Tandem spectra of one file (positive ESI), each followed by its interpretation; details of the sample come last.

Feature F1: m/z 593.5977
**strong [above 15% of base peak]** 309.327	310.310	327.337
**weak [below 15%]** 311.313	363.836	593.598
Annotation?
Best ion formula, uncertain: C38H77N2O2+. The call may need more than this one scan. Observed at 13.5 min.

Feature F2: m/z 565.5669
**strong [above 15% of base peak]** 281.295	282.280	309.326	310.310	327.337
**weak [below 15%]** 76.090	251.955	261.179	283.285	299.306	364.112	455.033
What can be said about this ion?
Best ion formula, uncertain: C36H73N2O2+. The call may need more than this one scan. Observed at 12.3 min.

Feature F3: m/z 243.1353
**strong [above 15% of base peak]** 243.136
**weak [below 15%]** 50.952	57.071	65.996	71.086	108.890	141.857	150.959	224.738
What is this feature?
Best ion formula, uncertain: C14H20NaO2+. Observed at 10.5 min.

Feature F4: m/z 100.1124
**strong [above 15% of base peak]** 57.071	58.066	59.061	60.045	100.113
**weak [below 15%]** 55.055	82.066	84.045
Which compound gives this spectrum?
Likely formula C6H13N ([M+H]+, ion C6H14N+). Observed at 13.7 min.

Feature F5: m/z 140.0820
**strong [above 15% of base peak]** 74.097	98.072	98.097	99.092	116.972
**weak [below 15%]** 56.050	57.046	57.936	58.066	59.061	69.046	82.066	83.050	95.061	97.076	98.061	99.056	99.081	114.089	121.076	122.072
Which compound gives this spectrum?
Likely formula C6H9N3O ([M+H]+, ion C6H10N3O+). Observed at 13.8 min.

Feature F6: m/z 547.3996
**strong [above 15% of base peak]** 57.071 [C4H9+]	71.086 [C5H11+]	113.133 [C8H17+]	193.014 [C9H5O5+]	305.139 [C17H21O5+]
**weak [below 15%]** 63.935	66.923	150.191	331.034
Best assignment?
Likely formula C33H54O6 ([M+H]+, ion C33H55O6+). Observed at 11.6 min.
Structure candidates for C33H54O6 [M+H]+, most likely first: Tris(2-ethylhexyl)trimellitate, CCCCC(CC)COC(=O)c1ccc(C(=O)OCC(CC)CCCC)c(C(=O)OCC(CC)CCCC)c1 (0.30) | tris(6-methylheptyl) benzene-1,2,4-tricarboxylate, CC(C)CCCCCOC(=O)c1ccc(C(=O)OCCCCCC(C)C)c(C(=O)OCCCCCC(C)C)c1 (0.12) | trioctyl benzene-1,2,4-tricarboxylate, CCCCCCCCOC(=O)c1ccc(C(=O)OCCCCCCCC)c(C(=O)OCCCCCCCC)c1 (0.11) | tris(2-ethylhexyl) benzene-1,2,3-tricarboxylate, CCCCC(CC)COC(=O)c1cccc(C(=O)OCC(CC)CCCC)c1C(=O)OCC(CC)CCCC (0.04) | tris(6-methylheptyl) benzene-1,2,3-tricarboxylate, CC(C)CCCCCOC(=O)c1cccc(C(=O)OCCCCCC(C)C)c1C(=O)OCCCCCC(C)C (0.04) | something else (0.39)

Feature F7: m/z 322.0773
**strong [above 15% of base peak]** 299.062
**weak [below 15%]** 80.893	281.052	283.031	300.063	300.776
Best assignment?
Reads as siloxane background ion. Observed at 10.6 min.

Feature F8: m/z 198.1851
**strong [above 15% of base peak]** 91.055 [C7H7+]	156.174 [C10H22N+ (C2H2O lost)]	198.185 [C12H24NO+ precursor]
**weak [below 15%]** 60.045 [C2H6NO+]	83.086 [C6H11+]	92.058	97.102 [C7H13+]	181.101
What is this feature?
Likely formula C12H23NO ([M+H]+, ion C12H24NO+). Observed at 13.8 min.

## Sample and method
Source given for the study: Rattus norvegicus
Mass spectrometer: Q Exactive
Study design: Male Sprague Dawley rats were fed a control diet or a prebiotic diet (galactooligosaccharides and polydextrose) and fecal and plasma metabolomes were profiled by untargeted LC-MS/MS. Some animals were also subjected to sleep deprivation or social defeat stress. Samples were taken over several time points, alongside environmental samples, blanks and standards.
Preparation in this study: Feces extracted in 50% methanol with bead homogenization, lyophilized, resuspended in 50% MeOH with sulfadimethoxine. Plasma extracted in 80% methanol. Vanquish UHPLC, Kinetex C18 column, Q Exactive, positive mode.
Method: wash method
Title: ONR Primary - Stool and Plasma
Repository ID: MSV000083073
